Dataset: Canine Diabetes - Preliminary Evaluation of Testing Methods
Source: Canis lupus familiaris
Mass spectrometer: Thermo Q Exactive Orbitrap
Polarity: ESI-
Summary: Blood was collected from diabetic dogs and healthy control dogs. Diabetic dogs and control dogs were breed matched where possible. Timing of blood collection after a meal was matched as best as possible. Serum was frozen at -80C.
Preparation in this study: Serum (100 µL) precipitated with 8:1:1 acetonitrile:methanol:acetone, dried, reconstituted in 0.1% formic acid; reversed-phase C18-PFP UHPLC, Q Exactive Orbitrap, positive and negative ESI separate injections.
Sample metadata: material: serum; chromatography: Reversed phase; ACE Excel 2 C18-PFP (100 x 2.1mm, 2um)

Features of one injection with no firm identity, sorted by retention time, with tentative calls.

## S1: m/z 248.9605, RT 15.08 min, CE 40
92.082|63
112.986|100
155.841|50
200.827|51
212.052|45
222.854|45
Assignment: Reads as inorganic or metal-containing ion.

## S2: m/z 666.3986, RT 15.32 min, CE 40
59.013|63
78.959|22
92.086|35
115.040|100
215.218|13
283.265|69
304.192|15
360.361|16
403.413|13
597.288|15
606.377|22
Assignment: The ion is C32H61NO11P-. Likely class: Glycerophospholipids.
Peak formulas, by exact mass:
  59.013 C2H3O2-
  78.959 O3P-
  115.040 C5H7O3-
  283.265 C18H35O2-
  304.192 C18H26NO3-
  606.377 C30H57NO9P- (C2H4O2 lost)

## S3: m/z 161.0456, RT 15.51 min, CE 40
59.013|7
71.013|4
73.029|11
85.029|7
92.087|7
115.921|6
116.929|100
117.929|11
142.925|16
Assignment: Reads as inorganic or metal-containing ion. The spectrum may be mixed.

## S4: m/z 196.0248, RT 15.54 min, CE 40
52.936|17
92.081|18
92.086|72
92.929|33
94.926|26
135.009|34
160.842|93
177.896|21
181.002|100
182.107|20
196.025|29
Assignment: Likely formula C8H7NO5 ([M-H]-, ion C8H6NO5-). Some main peaks are unassigned, so the spectrum may be mixed. The spectrum may be mixed.

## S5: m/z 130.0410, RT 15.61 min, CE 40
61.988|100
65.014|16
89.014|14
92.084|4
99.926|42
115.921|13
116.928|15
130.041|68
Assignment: Ion formula probably C7H4N3-. Some main peaks are unassigned, so the spectrum may be mixed. The spectrum may be mixed.

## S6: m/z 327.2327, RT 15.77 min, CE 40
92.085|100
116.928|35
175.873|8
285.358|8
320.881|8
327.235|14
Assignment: Ion formula probably C22H31O2-. Some main peaks are unassigned, so the spectrum may be mixed.

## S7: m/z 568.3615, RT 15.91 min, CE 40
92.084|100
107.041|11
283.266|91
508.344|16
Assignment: The ion is C27H55NO9P-. Some main peaks are unassigned, so the spectrum may be mixed.

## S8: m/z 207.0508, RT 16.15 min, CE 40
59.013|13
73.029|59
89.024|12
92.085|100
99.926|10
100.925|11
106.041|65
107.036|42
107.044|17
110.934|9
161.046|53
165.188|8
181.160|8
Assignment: The ion is C7H11O7-. A better scan would help confirm this. Some main peaks are unassigned, so the spectrum may be mixed.

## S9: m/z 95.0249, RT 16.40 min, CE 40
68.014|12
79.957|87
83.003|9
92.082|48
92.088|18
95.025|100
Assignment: Mass differences fit HCN to 68.014. No formula scored well. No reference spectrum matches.

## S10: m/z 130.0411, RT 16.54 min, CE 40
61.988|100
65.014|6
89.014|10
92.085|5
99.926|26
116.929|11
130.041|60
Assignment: Ion formula probably C7H4N3-. Some main peaks are unassigned, so the spectrum may be mixed. The spectrum may be mixed.

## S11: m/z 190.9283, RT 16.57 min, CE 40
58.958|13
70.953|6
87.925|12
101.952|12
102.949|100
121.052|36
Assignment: Reads as inorganic or metal-containing ion.

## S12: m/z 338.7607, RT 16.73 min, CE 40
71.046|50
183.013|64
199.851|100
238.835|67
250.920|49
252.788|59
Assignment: Reads as inorganic or metal-containing ion.

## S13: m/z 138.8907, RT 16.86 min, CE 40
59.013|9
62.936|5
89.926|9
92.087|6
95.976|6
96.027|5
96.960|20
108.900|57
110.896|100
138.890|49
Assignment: Reads as inorganic or metal-containing ion.

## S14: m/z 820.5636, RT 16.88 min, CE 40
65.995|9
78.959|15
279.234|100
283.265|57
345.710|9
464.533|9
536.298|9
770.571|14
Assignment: Tentatively the lipid PC 36:2 (C44H84NO8P, [M+Cl]-).
Peak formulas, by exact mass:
  279.234 C18H31O2-
  283.265 C18H35O2-

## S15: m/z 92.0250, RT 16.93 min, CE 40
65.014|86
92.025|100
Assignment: Likely formula C4H3N3 ([M-H]-, ion C4H2N3-). A better scan would help confirm this.
Peak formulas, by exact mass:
  65.014 C3HN2- (HCN lost)
  92.025 C4H2N3- precursor

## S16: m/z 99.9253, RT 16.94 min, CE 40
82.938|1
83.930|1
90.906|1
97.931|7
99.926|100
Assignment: Reads as inorganic or metal-containing ion.

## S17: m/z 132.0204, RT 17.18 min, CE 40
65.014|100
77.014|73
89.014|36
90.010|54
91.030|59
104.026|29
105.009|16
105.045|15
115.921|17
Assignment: Likely formula C6H3N3O ([M-H]-, ion C6H2N3O-). The spectrum may be mixed.
Chance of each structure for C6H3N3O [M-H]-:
  imidazo[4,5-c]pyridin-4-one, O=C1N=CC=C2N=CN=C12, p=0.13
  2-formylpyrimidine-4-carbonitrile, N#Cc1ccnc(C=O)n1, p=0.06
  something else, p=0.81
Peak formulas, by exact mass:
  65.014 C3HN2- (C3HNO lost)
  77.014 C4HN2- (C2HNO lost)
  90.010 C4N3- (C2H2O lost)

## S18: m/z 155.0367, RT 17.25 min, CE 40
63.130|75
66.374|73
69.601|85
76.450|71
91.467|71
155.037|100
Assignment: Ion formula probably C8H3N4-. A better scan would help confirm this. Some main peaks are unassigned, so the spectrum may be mixed.

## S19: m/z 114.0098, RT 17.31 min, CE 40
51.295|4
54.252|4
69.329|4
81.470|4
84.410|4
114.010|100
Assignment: Ion formula probably C6N3-. A better scan would help confirm this.

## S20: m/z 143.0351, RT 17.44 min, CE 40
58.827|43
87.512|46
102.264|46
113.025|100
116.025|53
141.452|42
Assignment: Ion formula probably C6H7O4-. Some main peaks are unassigned, so the spectrum may be mixed.
